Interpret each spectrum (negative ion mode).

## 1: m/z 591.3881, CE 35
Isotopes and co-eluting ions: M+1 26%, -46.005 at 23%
strong (>30%): 591.3887 [C34H55O8- precursor]
medium (5-30%): 101.1084 149.0601 [C9H9O2-] 202.0623 217.2452 279.2304 [C18H31O2-] 291.1949 [C18H27O3-] 528.6348
Result: Ion formula probably C34H55O8-. A better scan would help confirm this. Estimated probability 0.78. Observed at 2.9 min.

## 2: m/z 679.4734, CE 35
strong (>30%): 149.8058 156.0392 186.0813 221.1534 [C14H21O2-] 295.9899 475.3763 [C30H51O4-] 633.4666 [C38H65O7-]
Result: Composition C39H67O9-; not identified further. Likely class: Glycerolipids. A better scan would help confirm this. Estimated probability 0.93. Observed at 2.9 min.

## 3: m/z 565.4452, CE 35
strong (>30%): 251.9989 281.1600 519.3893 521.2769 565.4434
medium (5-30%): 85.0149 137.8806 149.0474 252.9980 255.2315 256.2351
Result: Composition C34H61O6-; not identified further. A better scan would help confirm this. The spectrum may be mixed. Observed at 2.8 min.

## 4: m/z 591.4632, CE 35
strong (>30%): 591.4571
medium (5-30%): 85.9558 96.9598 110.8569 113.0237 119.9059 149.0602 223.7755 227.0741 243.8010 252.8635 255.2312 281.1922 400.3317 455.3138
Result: Composition C36H63O6-; not identified further. A better scan would help confirm this. The spectrum may be mixed. Observed at 2.8 min.

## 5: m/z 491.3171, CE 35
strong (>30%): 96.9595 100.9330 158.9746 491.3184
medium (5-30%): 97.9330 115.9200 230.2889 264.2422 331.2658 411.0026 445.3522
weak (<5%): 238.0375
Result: Ion formula probably C29H47O4S-. This ion alone may not settle the call. The spectrum may be mixed. Observed at 3.0 min.

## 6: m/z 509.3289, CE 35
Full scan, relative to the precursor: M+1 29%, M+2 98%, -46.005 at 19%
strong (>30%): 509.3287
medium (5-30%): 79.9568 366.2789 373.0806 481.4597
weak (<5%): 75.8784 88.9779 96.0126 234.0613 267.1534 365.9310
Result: Composition C29H49O5S-; not identified further. A better scan would help confirm this. Observed at 2.9 min.

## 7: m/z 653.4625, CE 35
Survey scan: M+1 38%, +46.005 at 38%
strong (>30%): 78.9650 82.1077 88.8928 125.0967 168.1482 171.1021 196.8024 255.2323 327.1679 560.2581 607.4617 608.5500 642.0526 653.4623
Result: Composition C37H65O9-; not identified further. A better scan would help confirm this. Observed at 2.9 min.

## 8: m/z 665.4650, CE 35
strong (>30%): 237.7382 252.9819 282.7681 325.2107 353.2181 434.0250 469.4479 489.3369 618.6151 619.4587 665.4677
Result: Ion formula probably C38H65O9-. A better scan would help confirm this. Observed at 2.8 min.

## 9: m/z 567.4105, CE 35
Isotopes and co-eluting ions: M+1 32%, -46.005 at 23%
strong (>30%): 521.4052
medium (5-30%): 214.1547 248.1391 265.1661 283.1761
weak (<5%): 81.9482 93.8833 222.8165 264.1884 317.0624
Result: Precursor loses CH2O2 to 521.4052. Formula candidates: C29H59O10- (79% of fragment height); C35H55N2O4- (79% of fragment height); C30H55N4O6- (79% of fragment height). If C29H59O10-: main product ions: 521.4052 C28H57O8-, 283.1761 C12H27O7-, 265.1661 C12H25O6-. Observed at 3.0 min.

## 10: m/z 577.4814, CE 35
strong (>30%): 577.4822 [C36H65O5- precursor]
medium (5-30%): 183.1381 [C11H19O2-] 263.1634 [C16H23O3-] 393.2993 [C24H41O4-] 515.4818 [C35H63O2-] 533.4924 [C35H65O3-] 559.4714 [C36H63O4-]
weak (<5%): 113.0571 159.9704 172.0864 191.0693 [C11H11O3-] 217.9481 237.9821 414.8400
Result: C36H65O5-; most likely C36H66O5 as [M-H]-. No structure assigned. Estimated probability 0.79. The spectrum may be mixed. Observed at 3.0 min.

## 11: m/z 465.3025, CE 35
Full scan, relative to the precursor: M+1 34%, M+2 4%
strong (>30%): 465.3024 [C27H45O4S- precursor]
medium (5-30%): 96.9594 [HO4S-]
weak (<5%): 260.8720 328.8594
Result: C27H45O4S-; most likely C27H46O4S as [M-H]-. No structure assigned. Likely class: Steroids and steroid derivatives. Estimated probability 0.84. Observed at 2.9 min.
Candidates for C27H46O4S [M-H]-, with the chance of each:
  cholesterol sulfate, CC(C)CCCC(C)C1CCC2C3CC=C4CC(OS(=O)(=O)O)CCC4(C)C3CCC12C 0.32
  CC(C)CCCC(C)C1CCC2C3CC=C4CCCC(OS(=O)(=O)O)C4(C)C3CCC12C 0.09
  CC(CCC(C)(C)C)C1CCC2C3CC=C4CC(OS(=O)(=O)O)CCC4(C)C3CCC12C 0.09
  CC(C)CCCC(C)C1CCC2C3CC=C4C(OS(=O)(=O)O)CCCC4(C)C3CCC12C 0.08
  CC(C)CCCC(C)C1CC2C3CC=C4CC(OS(=O)(=O)O)CCC4(C)C3CCC2(C)C1 0.08
  not listed 0.34

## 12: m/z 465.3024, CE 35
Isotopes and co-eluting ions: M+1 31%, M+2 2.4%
strong (>30%): 465.3024 [C27H45O4S- precursor]
medium (5-30%): 96.9594 [HO4S-]
weak (<5%): 173.4062
Result: Tentatively cholesterol sulfate, CC(C)CCCC(C)C1CCC2C3CC=C4CC(OS(=O)(=O)O)CCC4(C)C3CCC12C or a related isomer (C27H46O4S, [M-H]-). A better scan would help confirm this. Estimated probability 0.61. Observed at 2.8 min.
Candidates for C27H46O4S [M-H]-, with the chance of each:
  cholesterol sulfate, CC(C)CCCC(C)C1CCC2C3CC=C4CC(OS(=O)(=O)O)CCC4(C)C3CCC12C 0.42
  CC(CCC(C)(C)C)C1CCC2C3CC=C4CC(OS(=O)(=O)O)CCC4(C)C3CCC12C 0.06
  CC(C)CCCC(C)C1CC2C3CC=C4CC(OS(=O)(=O)O)CCC4(C)C3CCC2(C)C1 0.04
  5a-cholest-7-en-3b-ol sulfate, CC(C)CCCC(C)C1CCC2C3=CCC4CC(OS(=O)(=O)O)CCC4(C)C3CCC21C 0.04
  not listed 0.44

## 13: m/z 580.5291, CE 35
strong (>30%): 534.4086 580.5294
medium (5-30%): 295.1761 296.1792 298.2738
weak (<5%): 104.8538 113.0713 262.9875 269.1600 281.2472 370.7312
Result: Ion formula probably C36H70NO4-. A better scan would help confirm this. The spectrum may be mixed. Observed at 2.8 min.

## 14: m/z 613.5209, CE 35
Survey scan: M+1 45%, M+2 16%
strong (>30%): 281.2472 [C18H33O2-]
weak (<5%): 94.9851 295.1458 519.9835 567.4421
Result: Ion formula probably C40H69O4-. Estimated probability 0.79. Observed at 2.9 min.

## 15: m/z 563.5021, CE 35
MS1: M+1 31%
strong (>30%): 281.2472 [C18H33O2-]
weak (<5%): 121.8864 123.1273 149.0526 217.2453 356.6541 389.4566 394.0784 459.3592 555.3019
Result: Ion formula probably C36H67O4-. Estimated probability 0.65. Observed at 2.9 min.

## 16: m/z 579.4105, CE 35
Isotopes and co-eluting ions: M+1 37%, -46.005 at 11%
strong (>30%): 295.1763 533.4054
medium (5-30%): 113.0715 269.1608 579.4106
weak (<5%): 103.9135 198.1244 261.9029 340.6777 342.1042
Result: Precursor loses CH2O2 to 533.4054. Formula candidates: C31H55N4O6- (84% of fragment height). Observed at 2.8 min.

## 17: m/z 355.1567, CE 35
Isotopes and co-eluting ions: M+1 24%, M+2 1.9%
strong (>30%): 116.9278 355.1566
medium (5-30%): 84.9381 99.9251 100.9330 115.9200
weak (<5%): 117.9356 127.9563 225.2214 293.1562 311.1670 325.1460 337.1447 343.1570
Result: Reads as iron adduct ion (FeC17H31O4-). Estimated probability 0.54. Observed at 2.8 min.

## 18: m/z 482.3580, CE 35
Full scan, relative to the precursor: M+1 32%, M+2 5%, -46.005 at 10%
strong (>30%): 198.1240 [C9H16N3O2-] 436.3526 [C25H46N3O3-]
weak (<5%): 147.0102 251.2698 289.2128 325.3673 436.2834 436.3877
Result: Ion formula probably C26H48N3O5-. Estimated probability 0.62. Observed at 2.8 min.

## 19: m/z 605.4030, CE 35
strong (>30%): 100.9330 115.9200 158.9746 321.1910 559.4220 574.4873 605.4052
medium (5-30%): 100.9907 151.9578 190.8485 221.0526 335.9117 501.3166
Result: Ion formula probably C35H57O8-. A better scan would help confirm this. Much of the strong signal is not assigned to this ion. Observed at 2.9 min.

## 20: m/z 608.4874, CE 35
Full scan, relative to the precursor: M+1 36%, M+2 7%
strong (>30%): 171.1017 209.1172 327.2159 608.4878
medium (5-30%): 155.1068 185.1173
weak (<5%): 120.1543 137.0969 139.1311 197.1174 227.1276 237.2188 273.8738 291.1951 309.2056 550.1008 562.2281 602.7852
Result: Formula candidates: C36H66NO6- (75% of fragment height). If C36H66NO6-: fragment formulas: 327.2159 C18H31O5-, 309.2056 C18H29O4-, 291.1951 C18H27O3-, 227.1276 C12H19O4-, 209.1172 C12H17O3-, 197.1174 C11H17O3-, 185.1173 C10H17O3-, 171.1017 C9H15O3-, 155.1068 C9H15O2-, 137.0969 C9H13O-. Observed at 2.8 min.

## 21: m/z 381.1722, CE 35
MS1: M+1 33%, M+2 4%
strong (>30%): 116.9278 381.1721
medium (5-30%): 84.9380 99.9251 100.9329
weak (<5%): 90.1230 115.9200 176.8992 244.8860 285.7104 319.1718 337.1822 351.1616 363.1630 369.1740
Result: Reads as chromium adduct ion (CrC18H33O5-). Estimated probability 0.50. Observed at 2.9 min.

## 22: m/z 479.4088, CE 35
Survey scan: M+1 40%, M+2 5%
strong (>30%): 417.4079 [C29H53O-] 479.4084 [C30H55O4- precursor]
medium (5-30%): 461.3979 [C30H53O3-]
weak (<5%): 96.9596 102.8551 183.0871 411.2047 423.7834 435.4184 [C29H55O2-] 469.9455
Result: C30H55O4-; most likely C30H56O4 as [M-H]-. No structure assigned. Likely class: Fatty Acyls. Estimated probability 0.99. Observed at 3.0 min.

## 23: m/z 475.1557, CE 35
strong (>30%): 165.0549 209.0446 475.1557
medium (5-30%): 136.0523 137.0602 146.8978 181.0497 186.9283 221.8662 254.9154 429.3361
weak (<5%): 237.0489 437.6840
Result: Unassigned. The spectrum may be mixed. Observed at 2.8 min.

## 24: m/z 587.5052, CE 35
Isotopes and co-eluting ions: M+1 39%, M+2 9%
strong (>30%): 255.2318 [C16H31O2-]
weak (<5%): 397.3677
Result: Ion formula probably C38H67O4-. Estimated probability 0.85. Observed at 2.8 min.

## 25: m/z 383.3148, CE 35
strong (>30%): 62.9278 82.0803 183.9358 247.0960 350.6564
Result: Composition C23H43O4-; not identified further. A better scan would help confirm this. Observed at 2.8 min.

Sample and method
Species: Homo sapiens
MS platform: Obitrap ID-X Tribrid
Study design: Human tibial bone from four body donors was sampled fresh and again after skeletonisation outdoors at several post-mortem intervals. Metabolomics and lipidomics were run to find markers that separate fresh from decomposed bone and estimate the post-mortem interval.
Sample: clinical group: deceased body donor; time: 834 days post-mortem; method: HILIC, negative ESI, metabolomics; decomposition stage: Skeletonised; material: tibial bone
Data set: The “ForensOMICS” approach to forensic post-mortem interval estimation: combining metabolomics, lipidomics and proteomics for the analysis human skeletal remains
